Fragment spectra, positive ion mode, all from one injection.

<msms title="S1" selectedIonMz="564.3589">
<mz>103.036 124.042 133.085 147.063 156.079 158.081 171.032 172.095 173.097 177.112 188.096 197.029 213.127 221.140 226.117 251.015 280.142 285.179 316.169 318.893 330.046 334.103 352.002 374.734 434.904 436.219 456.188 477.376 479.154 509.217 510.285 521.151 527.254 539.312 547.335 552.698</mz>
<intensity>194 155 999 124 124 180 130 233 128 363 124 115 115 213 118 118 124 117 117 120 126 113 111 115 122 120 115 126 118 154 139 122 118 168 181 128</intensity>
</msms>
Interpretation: Ion formula probably C24H54NO13+. RT = 87 s

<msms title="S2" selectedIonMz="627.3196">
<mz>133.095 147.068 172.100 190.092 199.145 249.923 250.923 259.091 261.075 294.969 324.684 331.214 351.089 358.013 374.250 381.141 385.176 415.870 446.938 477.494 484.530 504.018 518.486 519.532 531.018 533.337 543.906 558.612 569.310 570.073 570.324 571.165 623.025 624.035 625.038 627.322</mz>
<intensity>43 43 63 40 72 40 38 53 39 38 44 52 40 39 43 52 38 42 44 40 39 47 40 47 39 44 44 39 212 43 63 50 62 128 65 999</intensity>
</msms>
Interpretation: Ion formula probably C31H43N6O8+. The call may need more than this one scan. RT = 89 s

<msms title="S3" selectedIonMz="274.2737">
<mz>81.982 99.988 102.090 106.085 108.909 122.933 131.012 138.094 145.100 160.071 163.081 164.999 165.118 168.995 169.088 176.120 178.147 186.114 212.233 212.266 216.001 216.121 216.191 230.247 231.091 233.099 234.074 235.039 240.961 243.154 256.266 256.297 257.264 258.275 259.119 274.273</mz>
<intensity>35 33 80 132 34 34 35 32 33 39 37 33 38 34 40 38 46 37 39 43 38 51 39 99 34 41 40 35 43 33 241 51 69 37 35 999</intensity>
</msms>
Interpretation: Ion formula probably C16H36NO2+. RT = 119 s

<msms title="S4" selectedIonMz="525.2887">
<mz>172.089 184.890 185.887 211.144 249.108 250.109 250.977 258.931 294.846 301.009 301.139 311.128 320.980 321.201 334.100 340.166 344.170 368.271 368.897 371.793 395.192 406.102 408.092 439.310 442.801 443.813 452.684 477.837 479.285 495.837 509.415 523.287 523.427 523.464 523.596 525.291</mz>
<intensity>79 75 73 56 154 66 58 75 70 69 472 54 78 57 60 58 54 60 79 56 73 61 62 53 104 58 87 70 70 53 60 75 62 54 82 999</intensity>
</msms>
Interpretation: Mass differences fit CH2O2 to 479.285. Candidate ion formulas, none certain: C29H41N4O3S+ 0.09. RT = 155 s

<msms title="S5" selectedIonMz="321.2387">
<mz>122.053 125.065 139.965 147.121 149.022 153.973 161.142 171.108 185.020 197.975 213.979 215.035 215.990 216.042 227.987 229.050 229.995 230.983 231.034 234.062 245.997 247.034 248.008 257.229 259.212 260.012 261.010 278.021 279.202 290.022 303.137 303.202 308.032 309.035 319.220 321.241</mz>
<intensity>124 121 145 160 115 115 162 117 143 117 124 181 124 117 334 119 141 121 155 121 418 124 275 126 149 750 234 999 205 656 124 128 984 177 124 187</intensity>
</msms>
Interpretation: Ion formula probably C18H34NaO3+. This scan alone may not settle the call. Much of the strong signal is not assigned to this ion. RT = 159 s

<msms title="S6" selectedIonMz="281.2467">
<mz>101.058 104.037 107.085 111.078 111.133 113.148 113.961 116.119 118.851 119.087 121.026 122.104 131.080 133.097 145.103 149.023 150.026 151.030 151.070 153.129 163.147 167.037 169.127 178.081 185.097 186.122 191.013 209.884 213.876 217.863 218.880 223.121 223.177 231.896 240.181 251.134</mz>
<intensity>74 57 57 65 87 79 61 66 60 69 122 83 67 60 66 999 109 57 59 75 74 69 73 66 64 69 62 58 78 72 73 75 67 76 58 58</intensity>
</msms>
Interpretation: Small ions: 153.129 C10H17O+, 116.119 C5H14N3+. RT = 161 s

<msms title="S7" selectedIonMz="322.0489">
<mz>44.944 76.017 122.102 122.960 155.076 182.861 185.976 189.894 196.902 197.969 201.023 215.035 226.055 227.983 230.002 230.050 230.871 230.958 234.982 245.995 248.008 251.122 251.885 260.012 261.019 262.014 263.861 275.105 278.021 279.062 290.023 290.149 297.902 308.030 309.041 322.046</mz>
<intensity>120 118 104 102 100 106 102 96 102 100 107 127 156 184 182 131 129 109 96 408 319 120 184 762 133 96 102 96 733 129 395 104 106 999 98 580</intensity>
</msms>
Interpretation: Mass differences fit CH4O to 290.023. Candidate ion formulas, none certain: C13H12N3O5S+ 0.38. RT = 203 s

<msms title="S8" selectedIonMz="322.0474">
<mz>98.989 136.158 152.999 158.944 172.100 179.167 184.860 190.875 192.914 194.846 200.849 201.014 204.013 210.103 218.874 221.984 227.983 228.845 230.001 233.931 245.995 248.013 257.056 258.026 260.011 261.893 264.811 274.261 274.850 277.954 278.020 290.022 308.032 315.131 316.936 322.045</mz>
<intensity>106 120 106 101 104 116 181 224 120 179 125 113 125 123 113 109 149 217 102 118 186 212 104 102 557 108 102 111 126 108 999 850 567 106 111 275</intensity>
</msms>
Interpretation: Mass differences fit CH4O to 290.022. Candidate ion formulas, none certain: C15H13ClNO5+ 0.09. RT = 238 s

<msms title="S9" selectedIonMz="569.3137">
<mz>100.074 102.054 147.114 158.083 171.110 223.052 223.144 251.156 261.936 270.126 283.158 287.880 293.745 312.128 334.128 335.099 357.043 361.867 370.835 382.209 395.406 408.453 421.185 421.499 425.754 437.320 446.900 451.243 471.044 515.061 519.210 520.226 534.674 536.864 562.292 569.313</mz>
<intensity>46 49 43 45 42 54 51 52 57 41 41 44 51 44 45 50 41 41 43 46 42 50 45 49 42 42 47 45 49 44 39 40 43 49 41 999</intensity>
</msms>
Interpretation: Ion formula probably C24H50NaO13+. Another ion of the same compound would help confirm this. RT = 328 s

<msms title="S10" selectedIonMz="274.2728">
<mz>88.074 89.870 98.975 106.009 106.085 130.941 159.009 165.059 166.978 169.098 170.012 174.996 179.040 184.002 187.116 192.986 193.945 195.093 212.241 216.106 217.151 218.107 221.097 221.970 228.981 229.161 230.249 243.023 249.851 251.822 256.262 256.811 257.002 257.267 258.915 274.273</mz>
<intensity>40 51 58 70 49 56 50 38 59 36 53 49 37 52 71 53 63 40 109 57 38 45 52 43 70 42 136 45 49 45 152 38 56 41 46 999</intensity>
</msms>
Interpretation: Ion formula probably C16H36NO2+. RT = 359 s

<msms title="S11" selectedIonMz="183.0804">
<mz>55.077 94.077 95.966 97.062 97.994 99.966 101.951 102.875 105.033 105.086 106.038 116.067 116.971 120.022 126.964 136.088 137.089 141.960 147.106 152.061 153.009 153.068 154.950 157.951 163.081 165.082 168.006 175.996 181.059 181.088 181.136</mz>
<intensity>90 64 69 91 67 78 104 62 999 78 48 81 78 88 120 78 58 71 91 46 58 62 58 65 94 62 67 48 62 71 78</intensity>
<ion>"" "" "" "" "" "" "" "" "C7H5O+ (C6H6 lost)" "" "" "" "" "" "" "" "" "" "" "" "" "" "" "" "" "" "" "" "" "" ""</ion>
</msms>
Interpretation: [M+H]+ of C13H10O; best candidate, uncertain: Benzophenone, O=C(c1ccccc1)c1ccccc1. RT = 376 s.
Possible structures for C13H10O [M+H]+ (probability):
- Benzophenone, O=C(c1ccccc1)c1ccccc1 (57%)
- Atractylodin, CC=CC#CC#CC=Cc1ccco1 (14%)
- something else (29%)

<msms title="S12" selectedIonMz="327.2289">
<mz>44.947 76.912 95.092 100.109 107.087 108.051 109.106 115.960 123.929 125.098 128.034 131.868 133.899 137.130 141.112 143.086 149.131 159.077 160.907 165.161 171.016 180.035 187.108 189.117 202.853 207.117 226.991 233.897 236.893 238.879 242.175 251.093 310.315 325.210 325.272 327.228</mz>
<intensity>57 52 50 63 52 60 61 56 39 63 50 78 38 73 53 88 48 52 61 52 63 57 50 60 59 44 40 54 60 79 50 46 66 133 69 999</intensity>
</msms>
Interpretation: Ion formula C20H32NaO2+; adduct and structure open. Another ion of the same compound would help confirm this. RT = 400 s

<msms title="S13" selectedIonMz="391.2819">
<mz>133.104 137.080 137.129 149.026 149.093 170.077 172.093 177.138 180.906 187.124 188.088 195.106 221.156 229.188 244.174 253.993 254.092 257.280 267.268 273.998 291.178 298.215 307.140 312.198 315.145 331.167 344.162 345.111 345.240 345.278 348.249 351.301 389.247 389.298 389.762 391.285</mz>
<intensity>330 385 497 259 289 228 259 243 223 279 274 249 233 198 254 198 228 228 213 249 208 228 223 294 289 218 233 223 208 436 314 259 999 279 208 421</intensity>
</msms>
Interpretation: Mass differences fit CH2O2 to 345.278, C2H6O to 345.240. RT = 414 s

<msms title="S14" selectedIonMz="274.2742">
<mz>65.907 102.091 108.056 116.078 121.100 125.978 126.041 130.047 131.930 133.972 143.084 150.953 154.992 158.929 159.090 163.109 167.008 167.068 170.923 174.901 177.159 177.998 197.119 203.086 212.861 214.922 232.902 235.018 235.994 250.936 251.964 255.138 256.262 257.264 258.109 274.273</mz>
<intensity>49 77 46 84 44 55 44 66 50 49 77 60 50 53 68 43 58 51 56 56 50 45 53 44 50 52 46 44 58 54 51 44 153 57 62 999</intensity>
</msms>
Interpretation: Ion formula probably C16H36NO2+. RT = 598 s

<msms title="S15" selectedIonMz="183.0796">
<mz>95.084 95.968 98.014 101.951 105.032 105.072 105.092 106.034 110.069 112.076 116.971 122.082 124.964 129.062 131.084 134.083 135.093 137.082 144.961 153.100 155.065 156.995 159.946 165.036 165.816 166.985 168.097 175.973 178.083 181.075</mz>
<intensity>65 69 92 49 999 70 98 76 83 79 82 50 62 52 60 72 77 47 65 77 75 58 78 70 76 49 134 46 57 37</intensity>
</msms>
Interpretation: Ion formula C13H11O+; adduct and structure open. This scan alone may not settle the call. Much of the strong signal is not assigned to this ion. RT = 614 s

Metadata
Acquired on: maXis
Run type: blank
Dataset: Cave Bacteria Metabolic Profiling
